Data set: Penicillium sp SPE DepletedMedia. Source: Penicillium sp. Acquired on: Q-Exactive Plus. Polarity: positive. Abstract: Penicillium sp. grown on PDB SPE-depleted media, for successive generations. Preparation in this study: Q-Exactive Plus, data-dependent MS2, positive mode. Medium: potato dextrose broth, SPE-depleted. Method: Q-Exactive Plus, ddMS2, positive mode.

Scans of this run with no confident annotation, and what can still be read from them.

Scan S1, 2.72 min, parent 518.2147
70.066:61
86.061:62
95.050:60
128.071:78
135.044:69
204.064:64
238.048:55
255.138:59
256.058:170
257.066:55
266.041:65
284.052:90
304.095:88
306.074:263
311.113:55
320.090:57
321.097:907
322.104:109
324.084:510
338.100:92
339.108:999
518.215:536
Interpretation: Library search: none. Formula: undetermined. By mass alone: 128.071 C6H10NO2+, 95.050 C6H7O+, 86.061 C4H8NO+, 70.066 C4H8N+.

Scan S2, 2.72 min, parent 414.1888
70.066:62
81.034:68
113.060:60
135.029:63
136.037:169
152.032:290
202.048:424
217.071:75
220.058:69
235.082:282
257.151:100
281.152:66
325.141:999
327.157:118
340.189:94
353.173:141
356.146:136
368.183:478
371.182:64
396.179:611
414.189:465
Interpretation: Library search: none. Formula: undetermined. By mass alone: 113.060 C6H9O2+, 81.034 C5H5O+, 70.066 C4H8N+.

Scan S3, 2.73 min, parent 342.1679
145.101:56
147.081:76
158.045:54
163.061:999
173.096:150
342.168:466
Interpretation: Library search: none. Formula: undetermined. By mass alone: 173.096 C12H13O+, 163.061 C6H11O5+, 158.045 C6H8NO4+, 147.081 C10H11O+, 145.101 C11H13+. Commonly read as 163.061 (hexose oxonium), though other structures fit.

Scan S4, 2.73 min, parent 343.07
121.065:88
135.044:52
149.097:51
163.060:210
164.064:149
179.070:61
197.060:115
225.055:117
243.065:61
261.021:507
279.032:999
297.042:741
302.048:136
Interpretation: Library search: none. Formula: undetermined. By mass alone: 163.060 C6H11O5+, 149.097 C10H13O+, 121.065 C8H9O+. Commonly read as 163.060 (hexose oxonium), though other structures fit.

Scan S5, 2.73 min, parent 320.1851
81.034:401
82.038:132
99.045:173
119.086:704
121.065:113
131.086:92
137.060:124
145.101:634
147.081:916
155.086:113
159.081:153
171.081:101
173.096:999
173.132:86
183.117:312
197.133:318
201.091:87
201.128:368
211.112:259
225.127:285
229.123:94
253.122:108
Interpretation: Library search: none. Formula: undetermined. By mass alone: 173.096 C12H13O+, 171.081 C12H11O+, 159.081 C11H11O+, 147.081 C10H11O+, 145.101 C11H13+, 131.086 C10H11+, 121.065 C8H9O+, 119.086 C9H11+, 99.045 C5H7O2+, 81.034 C5H5O+.

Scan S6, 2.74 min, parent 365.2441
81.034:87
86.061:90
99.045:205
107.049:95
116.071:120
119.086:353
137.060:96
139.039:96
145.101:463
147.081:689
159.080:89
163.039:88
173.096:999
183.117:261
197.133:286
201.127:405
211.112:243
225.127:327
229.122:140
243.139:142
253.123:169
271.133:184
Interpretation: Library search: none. Formula: undetermined. By mass alone: 173.096 C12H13O+, 147.081 C10H11O+, 145.101 C11H13+, 139.039 C7H7O3+, 119.086 C9H11+, 116.071 C5H10NO2+, 107.049 C7H7O+, 99.045 C5H7O2+, 86.061 C4H8NO+, 81.034 C5H5O+.

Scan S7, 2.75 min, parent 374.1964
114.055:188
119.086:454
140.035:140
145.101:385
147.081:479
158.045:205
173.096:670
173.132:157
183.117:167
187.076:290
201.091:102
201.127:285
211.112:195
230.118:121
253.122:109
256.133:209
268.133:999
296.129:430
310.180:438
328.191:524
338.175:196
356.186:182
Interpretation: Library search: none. Formula: undetermined. By mass alone: 173.096 C12H13O+, 158.045 C6H8NO4+, 147.081 C10H11O+, 145.101 C11H13+, 140.035 C6H6NO3+, 119.086 C9H11+, 114.055 C5H8NO2+.

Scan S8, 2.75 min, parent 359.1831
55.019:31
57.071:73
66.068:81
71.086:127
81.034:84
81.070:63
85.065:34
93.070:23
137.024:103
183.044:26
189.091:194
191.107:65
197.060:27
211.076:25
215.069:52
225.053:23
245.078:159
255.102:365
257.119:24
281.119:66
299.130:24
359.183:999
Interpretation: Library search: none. Formula: undetermined. By mass alone: 93.070 C7H9+, 85.065 C5H9O+, 81.070 C6H9+, 81.034 C5H5O+.
